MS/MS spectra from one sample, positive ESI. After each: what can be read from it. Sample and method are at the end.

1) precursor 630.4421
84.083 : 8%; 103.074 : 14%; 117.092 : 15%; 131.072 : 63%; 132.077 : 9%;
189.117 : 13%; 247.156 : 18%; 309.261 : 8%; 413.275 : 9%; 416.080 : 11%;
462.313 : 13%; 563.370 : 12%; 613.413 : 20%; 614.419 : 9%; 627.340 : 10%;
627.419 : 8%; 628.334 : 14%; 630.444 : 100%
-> Losses from the precursor: NH3 to 613.413. Low-mass fragments fit 84.083 C5H10N+. Retention 6.2 min.

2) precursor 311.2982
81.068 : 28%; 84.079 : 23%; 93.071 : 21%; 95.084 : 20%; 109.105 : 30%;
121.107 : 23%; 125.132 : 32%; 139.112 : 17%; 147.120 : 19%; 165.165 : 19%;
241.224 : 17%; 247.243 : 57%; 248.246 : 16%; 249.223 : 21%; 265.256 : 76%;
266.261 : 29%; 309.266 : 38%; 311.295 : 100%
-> Losses from the precursor: C2H6O to 265.256. Low-mass fragments fit 93.071 C7H9+. Retention 6.2 min.

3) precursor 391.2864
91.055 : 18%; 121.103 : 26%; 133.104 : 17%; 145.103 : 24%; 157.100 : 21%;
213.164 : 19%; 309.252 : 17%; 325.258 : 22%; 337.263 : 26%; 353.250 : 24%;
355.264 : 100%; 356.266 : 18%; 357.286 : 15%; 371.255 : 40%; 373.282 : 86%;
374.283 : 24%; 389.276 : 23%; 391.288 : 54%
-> Composition C24H39O4+; not identified further. Retention 6.5 min.

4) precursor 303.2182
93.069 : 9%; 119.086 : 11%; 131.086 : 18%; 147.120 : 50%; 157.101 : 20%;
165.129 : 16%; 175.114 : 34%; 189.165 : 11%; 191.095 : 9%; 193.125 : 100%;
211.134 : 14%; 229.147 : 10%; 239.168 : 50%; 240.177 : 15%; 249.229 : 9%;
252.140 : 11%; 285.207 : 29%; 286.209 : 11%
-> Best ion formula, uncertain: C16H31O5+. Much of the strong signal is not assigned to this ion. Retention 6.4 min.

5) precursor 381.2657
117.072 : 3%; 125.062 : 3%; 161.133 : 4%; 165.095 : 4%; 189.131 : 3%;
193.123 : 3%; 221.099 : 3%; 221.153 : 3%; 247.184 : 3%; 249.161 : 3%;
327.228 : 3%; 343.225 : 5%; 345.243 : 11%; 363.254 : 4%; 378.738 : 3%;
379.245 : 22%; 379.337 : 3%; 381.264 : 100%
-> Best ion formula, uncertain: C22H37O5+. Retention 6.4 min.

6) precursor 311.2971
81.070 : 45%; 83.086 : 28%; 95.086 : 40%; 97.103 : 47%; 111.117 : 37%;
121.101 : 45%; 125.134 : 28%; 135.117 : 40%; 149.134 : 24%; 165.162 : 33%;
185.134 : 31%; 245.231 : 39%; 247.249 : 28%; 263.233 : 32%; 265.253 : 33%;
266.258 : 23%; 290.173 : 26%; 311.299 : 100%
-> A weak lead: FA 18:1 ethyl ester, C20H38O2, [M+H]+. Retention 6.1 min.
Annotated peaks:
311.299 precursor
265.253 C18H33O+ (loss of C2H6O)
245.231 C18H29+ (loss of C2H10O2)
149.134 C11H17+
135.117 C10H15+
125.134 C9H17+
121.101 C9H13+
111.117 C8H15+
97.103 C7H13+
95.086 C7H11+
83.086 C6H11+
81.070 C6H9+

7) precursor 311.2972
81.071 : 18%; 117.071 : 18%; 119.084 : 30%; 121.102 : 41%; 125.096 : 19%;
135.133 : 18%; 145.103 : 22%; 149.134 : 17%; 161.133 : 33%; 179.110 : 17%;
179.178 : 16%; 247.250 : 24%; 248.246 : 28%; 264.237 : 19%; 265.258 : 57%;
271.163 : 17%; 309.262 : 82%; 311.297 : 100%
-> Best ion formula, uncertain: C20H39O2+. A better scan would help confirm this. Much of the strong signal is not assigned to this ion. Retention 6.4 min.

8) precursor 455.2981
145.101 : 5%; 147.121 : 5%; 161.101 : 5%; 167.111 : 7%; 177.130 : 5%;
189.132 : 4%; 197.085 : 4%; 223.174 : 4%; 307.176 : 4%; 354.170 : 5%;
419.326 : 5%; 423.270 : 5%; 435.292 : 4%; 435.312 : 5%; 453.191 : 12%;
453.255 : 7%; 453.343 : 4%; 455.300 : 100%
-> Losses from the precursor: HF to 435.292, CH4O to 423.270, HCl to 419.326. Retention 6.1 min.

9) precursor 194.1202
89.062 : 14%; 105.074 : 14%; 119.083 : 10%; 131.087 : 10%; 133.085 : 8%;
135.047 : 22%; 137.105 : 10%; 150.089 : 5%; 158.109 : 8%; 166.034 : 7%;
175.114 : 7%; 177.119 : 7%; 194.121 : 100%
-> Composition C11H16NO2+; not identified further. A better scan would help confirm this. Retention 6.4 min.

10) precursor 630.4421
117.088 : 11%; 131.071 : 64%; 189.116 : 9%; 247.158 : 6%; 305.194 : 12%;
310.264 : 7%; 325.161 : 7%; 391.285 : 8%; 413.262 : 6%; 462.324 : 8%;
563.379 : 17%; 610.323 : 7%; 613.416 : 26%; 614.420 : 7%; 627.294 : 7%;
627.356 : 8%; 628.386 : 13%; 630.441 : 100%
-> Losses from the precursor: NH3 to 613.416. Candidate ion formulas, none certain: C37H60NO7+ (score 0.22, explains 65%). Retention 6.2 min.

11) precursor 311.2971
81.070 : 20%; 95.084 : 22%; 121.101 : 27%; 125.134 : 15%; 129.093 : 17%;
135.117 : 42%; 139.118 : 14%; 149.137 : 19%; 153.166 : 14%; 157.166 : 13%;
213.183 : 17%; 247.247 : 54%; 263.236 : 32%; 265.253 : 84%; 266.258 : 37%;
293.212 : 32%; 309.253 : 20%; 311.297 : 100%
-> Likely the lipid FA 18:1 ethyl ester (C20H38O2, [M+H]+). Retention 6.4 min.

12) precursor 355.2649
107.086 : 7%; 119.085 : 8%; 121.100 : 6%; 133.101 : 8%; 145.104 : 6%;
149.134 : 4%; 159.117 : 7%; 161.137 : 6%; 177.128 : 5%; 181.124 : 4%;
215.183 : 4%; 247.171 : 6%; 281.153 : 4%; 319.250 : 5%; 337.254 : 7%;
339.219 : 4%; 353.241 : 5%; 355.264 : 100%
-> Best ion formula, uncertain: C24H35O2+. Retention 6.4 min.
Annotated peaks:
355.264 precursor
337.254 C24H33O+ (loss of H2O)
247.171 C16H23O2+
215.183 C16H23+
181.124 C11H17O2+
177.128 C12H17O+
159.117 C12H15+
149.134 C11H17+
145.104 C11H13+
133.101 C10H13+
121.100 C9H13+
119.085 C9H11+
107.086 C8H11+

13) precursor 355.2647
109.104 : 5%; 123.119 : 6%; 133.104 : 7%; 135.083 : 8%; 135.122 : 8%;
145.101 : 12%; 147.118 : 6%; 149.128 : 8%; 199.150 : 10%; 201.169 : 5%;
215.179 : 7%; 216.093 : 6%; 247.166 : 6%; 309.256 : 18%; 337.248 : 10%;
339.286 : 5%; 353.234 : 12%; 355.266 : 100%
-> Best ion formula, uncertain: C24H35O2+. Retention 6.4 min.

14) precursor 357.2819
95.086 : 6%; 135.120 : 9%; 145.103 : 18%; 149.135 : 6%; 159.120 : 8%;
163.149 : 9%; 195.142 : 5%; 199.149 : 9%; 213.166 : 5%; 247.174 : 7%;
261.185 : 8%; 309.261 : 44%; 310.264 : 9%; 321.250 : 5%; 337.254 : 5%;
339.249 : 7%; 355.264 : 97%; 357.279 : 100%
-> Composition C24H37O2+; not identified further. A better scan would help confirm this. Retention 6.3 min.

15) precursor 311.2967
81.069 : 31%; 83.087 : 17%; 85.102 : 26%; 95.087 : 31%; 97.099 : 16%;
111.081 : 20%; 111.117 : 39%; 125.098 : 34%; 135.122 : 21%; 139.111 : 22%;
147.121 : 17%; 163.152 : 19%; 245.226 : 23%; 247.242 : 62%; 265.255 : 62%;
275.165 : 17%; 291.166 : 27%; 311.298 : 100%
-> Likely the lipid FA 18:1 ethyl ester (C20H38O2, [M+H]+). Retention 6.2 min.
Annotated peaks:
311.298 precursor
265.255 C18H33O+ (loss of C2H6O)
247.242 C18H31+ (loss of C2H8O2)
245.226 C18H29+ (loss of C2H10O2)
139.111 C9H15O+
125.098 C8H13O+
111.117 C8H15+
111.081 C7H11O+
95.087 C7H11+
85.102 C6H13+
83.087 C6H11+
81.069 C6H9+

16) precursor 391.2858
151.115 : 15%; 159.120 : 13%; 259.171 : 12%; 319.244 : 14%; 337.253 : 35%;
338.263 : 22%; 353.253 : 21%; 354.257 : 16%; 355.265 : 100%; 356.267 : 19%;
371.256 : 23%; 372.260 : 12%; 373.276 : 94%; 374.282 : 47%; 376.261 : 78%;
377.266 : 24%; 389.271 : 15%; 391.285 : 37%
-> [M+H]+ of C24H38O4; probably 3a,7k-chenodeoxy-cholic-acid, CC(CCC(=O)O)C1CCC2C3C(=O)CC4CC(O)CCC4(C)C3CCC12C or a near isomer. Retention 6.2 min.
Chance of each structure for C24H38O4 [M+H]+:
3a,7k-chenodeoxy-cholic-acid, CC(CCC(=O)O)C1CCC2C3C(=O)CC4CC(O)CCC4(C)C3CCC12C 0.40
7-Ketoisodeoxycholic acid, CC(CCC(=O)O)C1CCC2C3C(=O)CC4CCCCC4(C)C3CC(O)C12C 0.09
3beta-Hydroxy-11-oxo-5beta-cholan-24-oic Acid, CC(CCC(=O)O)C1CCC2C3CCC4CC(O)CCC4(C)C3C(=O)CC12C 0.07
CC(CCC(=O)O)C1CCC2C3CC(=O)C4CC(O)CCC4(C)C3CCC12C 0.06
CC(CCC(=O)O)C1CCC2C3CCC4CCCCC4(C)C3C(=O)C(O)C12C 0.04
other 0.34
Annotated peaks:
391.285 precursor
373.276 C24H37O3+ (loss of H2O)
355.265 C24H35O2+ (loss of 2 H2O)
337.253 C24H33O+ (loss of 3 H2O)
319.244 C24H31+ (loss of H8O4)
259.171 C17H23O2+

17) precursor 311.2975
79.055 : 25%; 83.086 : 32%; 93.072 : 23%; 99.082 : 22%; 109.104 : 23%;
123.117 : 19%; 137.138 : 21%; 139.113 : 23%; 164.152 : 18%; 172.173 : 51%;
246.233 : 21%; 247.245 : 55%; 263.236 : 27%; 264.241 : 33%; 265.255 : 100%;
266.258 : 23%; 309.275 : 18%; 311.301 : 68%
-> Losses from the precursor: C2H6O to 265.255. Low-mass fragments fit 93.072 C7H9+, 83.086 C6H11+. Retention 6.5 min.

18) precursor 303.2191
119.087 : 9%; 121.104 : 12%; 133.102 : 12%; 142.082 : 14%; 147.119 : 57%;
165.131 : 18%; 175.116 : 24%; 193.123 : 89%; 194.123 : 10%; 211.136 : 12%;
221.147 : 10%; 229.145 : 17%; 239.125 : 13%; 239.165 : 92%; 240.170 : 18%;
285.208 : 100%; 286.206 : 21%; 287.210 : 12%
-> Best ion formula, uncertain: C16H31O5+. Retention 6.4 min.
Chance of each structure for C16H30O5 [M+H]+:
CCCCC1(C)CC(C(=O)OC)C(CCCC)(OC)OO1 0.08
diethyl 3-ethyl-2-(2-hydroxyethyl)octanedioate, CCOC(=O)CCCCC(CC)C(CCO)C(=O)OCC 0.04
other 0.88
Annotated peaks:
285.208 C16H29O4+ (loss of H2O)
239.165 C14H23O3+ (loss of C2H8O2)
229.145 C12H21O4+ (loss of C4H10O)
147.119 C11H15+
133.102 C10H13+
119.087 C9H11+

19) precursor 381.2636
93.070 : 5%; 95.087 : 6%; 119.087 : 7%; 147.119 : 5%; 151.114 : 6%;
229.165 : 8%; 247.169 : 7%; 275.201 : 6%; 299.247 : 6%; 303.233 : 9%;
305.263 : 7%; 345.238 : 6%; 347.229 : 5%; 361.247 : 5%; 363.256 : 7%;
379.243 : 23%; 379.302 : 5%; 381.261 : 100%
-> Losses from the precursor: H2O to 363.256. Low-mass fragments fit 95.087 C7H11+. Retention 6.4 min.

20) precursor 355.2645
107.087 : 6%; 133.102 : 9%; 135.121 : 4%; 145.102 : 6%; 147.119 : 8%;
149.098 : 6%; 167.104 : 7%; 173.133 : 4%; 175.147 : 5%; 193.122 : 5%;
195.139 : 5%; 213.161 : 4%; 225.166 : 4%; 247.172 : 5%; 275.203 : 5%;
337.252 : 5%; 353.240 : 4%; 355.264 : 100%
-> Best ion formula, uncertain: C24H35O2+. Retention 6.4 min.
Annotated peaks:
355.264 precursor
337.252 C24H33O+ (loss of H2O)
275.203 C18H27O2+ (loss of C6H8)
247.172 C16H23O2+
225.166 C17H21+
195.139 C12H19O2+
193.122 C12H17O2+
173.133 C13H17+
149.098 C10H13O+
147.119 C11H15+
145.102 C11H13+
133.102 C10H13+
107.087 C8H11+

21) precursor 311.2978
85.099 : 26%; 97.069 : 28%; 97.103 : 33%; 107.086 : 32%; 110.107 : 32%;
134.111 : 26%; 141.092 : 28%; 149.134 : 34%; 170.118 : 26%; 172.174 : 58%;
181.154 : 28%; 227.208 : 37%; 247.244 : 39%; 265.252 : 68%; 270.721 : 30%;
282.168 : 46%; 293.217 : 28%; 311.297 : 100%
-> Best ion formula, uncertain: C20H39O2+. A better scan would help confirm this. Much of the strong signal is not assigned to this ion. Retention 6.5 min.

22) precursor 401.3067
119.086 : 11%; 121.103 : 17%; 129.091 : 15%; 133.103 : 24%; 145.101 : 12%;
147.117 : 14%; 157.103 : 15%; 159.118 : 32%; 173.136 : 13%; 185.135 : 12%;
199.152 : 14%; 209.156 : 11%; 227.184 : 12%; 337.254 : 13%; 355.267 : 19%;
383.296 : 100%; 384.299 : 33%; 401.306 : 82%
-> Tentatively CCOC(=O)CCC(C)C1CCC2C3C(O)C(O)C4CC(O)CCC4(C)C3CCC12C or a related isomer (C26H44O5, [M+H-2H2O]+). Retention 6.5 min.
Chance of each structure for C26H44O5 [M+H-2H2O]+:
CCOC(=O)CCC(C)C1CCC2C3C(O)C(O)C4CC(O)CCC4(C)C3CCC12C 0.40
other 0.60
Annotated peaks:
401.306 precursor
383.296 C26H39O2+ (loss of H2O)
355.267 C24H35O2+ (loss of C2H6O)
337.254 C24H33O+ (loss of C2H8O2)
227.184 C17H23+
209.156 C13H21O2+
199.152 C15H19+
185.135 C14H17+
173.136 C13H17+
159.118 C12H15+
157.103 C12H13+
147.117 C11H15+
145.101 C11H13+
133.103 C10H13+
129.091 C7H13O2+
121.103 C9H13+
119.086 C9H11+

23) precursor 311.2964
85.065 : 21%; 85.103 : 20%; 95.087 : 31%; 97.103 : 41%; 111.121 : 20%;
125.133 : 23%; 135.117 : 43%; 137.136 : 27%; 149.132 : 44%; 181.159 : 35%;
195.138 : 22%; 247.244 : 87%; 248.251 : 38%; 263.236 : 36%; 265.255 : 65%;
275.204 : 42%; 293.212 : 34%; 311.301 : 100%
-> Losses from the precursor: C2H6O to 265.255. Low-mass fragments fit 125.133 C9H17+, 97.103 C7H13+, 95.087 C7H11+, 85.103 C6H13+. Retention 6.1 min.

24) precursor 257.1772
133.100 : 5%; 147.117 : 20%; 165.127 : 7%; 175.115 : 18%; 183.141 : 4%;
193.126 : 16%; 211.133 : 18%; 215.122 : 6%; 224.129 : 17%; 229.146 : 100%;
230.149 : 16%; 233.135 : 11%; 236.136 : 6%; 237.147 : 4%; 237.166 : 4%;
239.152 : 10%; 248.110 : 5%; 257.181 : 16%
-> Best ion formula, uncertain: C14H25O4+. A better scan would help confirm this. Retention 6.1 min.
Chance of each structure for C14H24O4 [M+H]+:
ethyl 5-heptyl-2-oxooxolane-3-carboxylate, CCCCCCCC1CC(C(=O)OCC)C(=O)O1 0.15
dimethyl (E)-dodec-2-enedioate, COC(=O)C=CCCCCCCCCC(=O)OC 0.06
CCOC(=O)C1C(C)(CC(C)C)OC(=O)C1(C)C 0.05
other 0.74
Annotated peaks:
229.146 C12H21O4+ (loss of C2H4)
211.133 C12H19O3+ (loss of C2H6O)
183.141 C11H19O2+ (loss of C3H6O2)
175.115 C12H15O+ (loss of C2H10O3)
147.117 C11H15+

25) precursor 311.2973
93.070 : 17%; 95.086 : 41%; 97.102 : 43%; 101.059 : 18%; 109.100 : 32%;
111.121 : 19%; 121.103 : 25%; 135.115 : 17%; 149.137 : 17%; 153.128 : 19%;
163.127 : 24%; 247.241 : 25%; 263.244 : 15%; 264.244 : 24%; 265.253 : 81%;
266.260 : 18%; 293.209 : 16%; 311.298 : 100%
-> Ion C20H39O2+, likely [M+H]+ of C20H38O2; structure open. Retention 6.2 min.

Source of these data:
Organism: Mus musculus
MS platform: maXis
Preparation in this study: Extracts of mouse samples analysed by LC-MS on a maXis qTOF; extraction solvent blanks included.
Sample: genotype: Cd8a knockout; model: MUP-uPA
Dataset: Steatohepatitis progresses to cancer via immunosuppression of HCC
